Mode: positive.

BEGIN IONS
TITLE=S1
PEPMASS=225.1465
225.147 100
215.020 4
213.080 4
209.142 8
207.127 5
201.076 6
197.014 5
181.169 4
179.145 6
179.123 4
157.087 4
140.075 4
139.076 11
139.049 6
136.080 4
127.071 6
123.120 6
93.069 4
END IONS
Tentative composition C13H21O3+. Another ion of the same compound would help confirm this. Observed at 4.6 min.

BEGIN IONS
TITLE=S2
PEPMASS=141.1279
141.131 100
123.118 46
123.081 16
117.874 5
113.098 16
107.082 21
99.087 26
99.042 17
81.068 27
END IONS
Precursor loses H2O to 123.118, C2H4 to 113.098. By mass alone: 123.118 C9H15+, 113.098 C7H13O+. Formula: undetermined. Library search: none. Observed at 5.1 min.

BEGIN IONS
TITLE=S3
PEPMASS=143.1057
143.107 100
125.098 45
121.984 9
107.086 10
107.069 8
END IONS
Ion C8H15O2+, likely [M+H]+ of C8H14O2; structure open. Observed at 5.8 min.

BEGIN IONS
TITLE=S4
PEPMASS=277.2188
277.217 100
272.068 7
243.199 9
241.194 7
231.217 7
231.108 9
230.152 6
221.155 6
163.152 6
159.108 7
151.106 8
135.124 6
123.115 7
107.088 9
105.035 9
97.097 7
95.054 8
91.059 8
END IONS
Tentative composition C18H29O2+. This scan alone may not settle the call. Observed at 6.2 min.

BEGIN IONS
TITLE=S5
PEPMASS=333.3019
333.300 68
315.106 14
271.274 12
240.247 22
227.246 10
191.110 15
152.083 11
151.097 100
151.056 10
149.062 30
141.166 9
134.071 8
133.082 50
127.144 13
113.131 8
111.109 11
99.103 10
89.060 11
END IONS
Tentative composition C19H41O4+. This scan alone may not settle the call. Observed at 6.8 min.

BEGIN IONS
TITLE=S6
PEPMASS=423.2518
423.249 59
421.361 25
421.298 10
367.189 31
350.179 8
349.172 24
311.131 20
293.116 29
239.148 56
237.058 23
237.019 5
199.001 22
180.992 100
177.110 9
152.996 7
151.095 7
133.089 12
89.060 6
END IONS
Tentative composition C20H40O7P+. This scan alone may not settle the call. Observed at 6.8 min.

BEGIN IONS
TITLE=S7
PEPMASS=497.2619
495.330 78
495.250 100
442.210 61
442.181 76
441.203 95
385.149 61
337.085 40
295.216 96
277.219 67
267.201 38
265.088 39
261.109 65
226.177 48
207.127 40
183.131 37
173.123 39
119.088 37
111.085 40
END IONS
Precursor loses C4H8 to 441.203. Formula: undetermined. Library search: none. Observed at 7.4 min.

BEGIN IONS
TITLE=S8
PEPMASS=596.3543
580.337 30
579.329 58 C28H52O10P+
579.187 6
505.268 9
450.200 6
449.200 14
393.131 6
347.131 6
319.058 13
319.009 8
264.001 17
262.998 100
244.986 20 C8H6O7P+
235.001 26
219.005 8
216.985 7
199.000 9 C4H8O7P+
180.992 33
END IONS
Tentative composition C28H55NO10P+. Observed at 7.5 min.

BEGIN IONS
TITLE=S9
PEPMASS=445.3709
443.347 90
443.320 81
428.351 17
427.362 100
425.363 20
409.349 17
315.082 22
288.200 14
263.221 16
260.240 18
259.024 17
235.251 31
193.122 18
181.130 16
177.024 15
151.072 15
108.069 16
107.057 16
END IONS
Tentative composition C29H49O3+. This scan alone may not settle the call. Observed at 7.7 min.

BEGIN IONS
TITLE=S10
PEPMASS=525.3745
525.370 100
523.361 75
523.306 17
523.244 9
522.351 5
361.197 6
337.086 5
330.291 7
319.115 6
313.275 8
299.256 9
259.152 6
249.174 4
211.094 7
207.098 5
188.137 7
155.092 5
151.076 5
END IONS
Formula: undetermined. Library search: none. Observed at 7.7 min.

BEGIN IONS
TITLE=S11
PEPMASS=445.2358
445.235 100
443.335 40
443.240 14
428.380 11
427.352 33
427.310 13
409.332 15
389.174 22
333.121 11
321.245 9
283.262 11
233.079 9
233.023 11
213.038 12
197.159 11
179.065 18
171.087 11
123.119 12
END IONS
Precursor loses C4H8 to 389.174. Formula: undetermined. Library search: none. Observed at 7.7 min.

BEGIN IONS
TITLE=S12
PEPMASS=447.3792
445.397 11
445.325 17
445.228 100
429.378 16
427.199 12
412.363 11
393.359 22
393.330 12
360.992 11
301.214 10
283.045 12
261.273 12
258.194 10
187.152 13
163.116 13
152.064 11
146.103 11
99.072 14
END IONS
Tentative composition C29H51O3+. This scan alone may not settle the call. Much of the strong signal is not assigned to this ion. Observed at 8.7 min.

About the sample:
Source given for the study: environmental samples
Acquired on: maXis
Study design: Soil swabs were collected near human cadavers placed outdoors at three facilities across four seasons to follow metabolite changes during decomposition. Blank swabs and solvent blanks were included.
This injection: setting: semi-arid steppe facility; treatment: cadaver decomposition; material: soil swab near human cadaver; method: reverse phase C18, positive ESI, maXis II
Title: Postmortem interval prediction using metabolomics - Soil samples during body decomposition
